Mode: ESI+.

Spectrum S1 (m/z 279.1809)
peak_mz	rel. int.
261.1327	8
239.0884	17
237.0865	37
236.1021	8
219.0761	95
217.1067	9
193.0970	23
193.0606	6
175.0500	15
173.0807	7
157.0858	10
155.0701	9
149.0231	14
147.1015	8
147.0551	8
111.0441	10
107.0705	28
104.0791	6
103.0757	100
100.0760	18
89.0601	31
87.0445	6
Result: Fragments with one fitting formula: 107.0705 C4H11O3+, 103.0757 C5H11O2+, 100.0760 C5H10NO+, 89.0601 C4H9O2+, 87.0445 C4H7O2+. Often a marker: 89.0601 (polyethylene glycol unit); isomers are possible. RT = 3.2 min

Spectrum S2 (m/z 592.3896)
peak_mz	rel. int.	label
592.3893	10	precursor
147.1014	35	C7H15O3+
133.0859	5
117.0912	4
104.0790	6
103.0757	100	C5H11O2+
89.0601	7	C4H9O2+
Result: Tentatively COCCOCCOCCOCCOCCOCCOCCOCCOCCOCCOCCOCCOC (C26H54O13, [M+NH4]+). Likely class: Organooxygen compounds. RT = 3.1 min.
Chance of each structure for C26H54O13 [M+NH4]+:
COCCOCCOCCOCCOCCOCCOCCOCCOCCOCCOCCOCCOC 0.58
not listed 0.42

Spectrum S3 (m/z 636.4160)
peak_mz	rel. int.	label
636.4172	11	precursor
147.1014	35	C7H15O3+
133.0859	6
117.0911	4	C6H13O2+
104.0789	6
103.0756	100	C5H11O2+
89.0601	8	C4H9O2+
Result: C28H62NO14+; most likely C28H58O14 as [M+NH4]+. No structure assigned. Likely class: Organooxygen compounds. RT = 3.2 min.
Chance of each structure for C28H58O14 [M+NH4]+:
COCCOCCOCCOCCOCCOCCOCCOCCOCCOCCOCCOCCOCCOC 0.49
not listed 0.51

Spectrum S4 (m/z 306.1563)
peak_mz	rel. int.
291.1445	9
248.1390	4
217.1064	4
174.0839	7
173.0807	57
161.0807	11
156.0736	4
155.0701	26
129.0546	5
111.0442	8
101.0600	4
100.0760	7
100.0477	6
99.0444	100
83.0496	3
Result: Fragments with one fitting formula: 100.0760 C5H10NO+, 99.0444 C5H7O2+. RT = 3.2 min

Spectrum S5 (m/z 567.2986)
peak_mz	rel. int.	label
567.2978	100	precursor
521.2938	2	C23H46NaO11+
133.0862	2
89.0602	4	C4H9O2+
87.0454	1
Result: C24H48NaO13+; most likely C24H48O13 as [M+Na]+. No structure assigned. Another ion of the same compound would help confirm this. RT = 3.1 min

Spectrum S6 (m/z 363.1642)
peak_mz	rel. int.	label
345.1538	4
218.1101	8
217.1067	56	C10H17O5+
199.0963	3
174.0840	10
173.0806	100	C8H13O4+
156.0735	3
155.0700	38
129.0546	11	C6H9O3+
111.0442	18	C6H7O2+
101.0600	7	C5H9O2+
83.0496	4
Result: Tentatively O=C(O)CCCCC(=O)OCCOCCOC(=O)CCCCC(=O)O (C16H26O9, [M+H]+). Likely class: Carboxylic acids and derivatives. RT = 3.2 min.
Chance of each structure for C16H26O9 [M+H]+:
O=C(O)CCCCC(=O)OCCOCCOC(=O)CCCCC(=O)O 0.57
not listed 0.43

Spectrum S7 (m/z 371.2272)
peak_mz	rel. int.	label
371.2247	4	precursor
298.1372	5
297.1341	12
249.1419	3
248.1389	10
222.1598	4
177.1118	14	C8H17O4+
149.0708	9
134.0891	4
133.0858	54
124.0952	4
123.0917	29
107.0705	3
103.0756	9	C5H11O2+
102.0633	5
101.0600	42	C5H9O2+
100.0760	19
90.0635	5
89.0601	100	C4H9O2+
87.0445	5	C4H7O2+
75.1002	4
Result: Tentatively Octaethylene glycol, OCCOCCOCCOCCOCCOCCOCCOCCO (C16H34O9, [M+H]+). RT = 3.2 min.
Chance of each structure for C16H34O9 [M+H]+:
Octaethylene glycol, OCCOCCOCCOCCOCCOCCOCCOCCO 0.54
not listed 0.46

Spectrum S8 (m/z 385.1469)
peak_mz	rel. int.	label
385.1462	100	precursor
259.0801	2	C9H16NaO7+
257.1027	2	C12H17O6+
219.0801	1
177.1122	3	C8H17O4+
173.1194	1
173.0833	1
155.0725	1
152.0724	2
149.0726	1
147.1013	6	C7H15O3+
134.0910	1
133.0858	12
129.0911	1	C7H13O2+
123.0931	1
104.0801	1
103.0756	13	C5H11O2+
101.0612	1
90.0635	1
89.0601	19	C4H9O2+
87.0444	5	C4H7O2+
85.0662	1
Result: Tentative composition C16H26NaO9+. Another ion of the same compound would help confirm this. RT = 3.2 min

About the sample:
Source: Homo sapiens
Mass spectrometer: Q Exactive
Preparation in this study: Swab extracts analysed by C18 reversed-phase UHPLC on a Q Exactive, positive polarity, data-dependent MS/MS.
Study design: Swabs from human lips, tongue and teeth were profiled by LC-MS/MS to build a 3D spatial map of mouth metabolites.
Method: C18 RP-UHPLC, Q Exactive, positive mode
Material: mouth swab
Title: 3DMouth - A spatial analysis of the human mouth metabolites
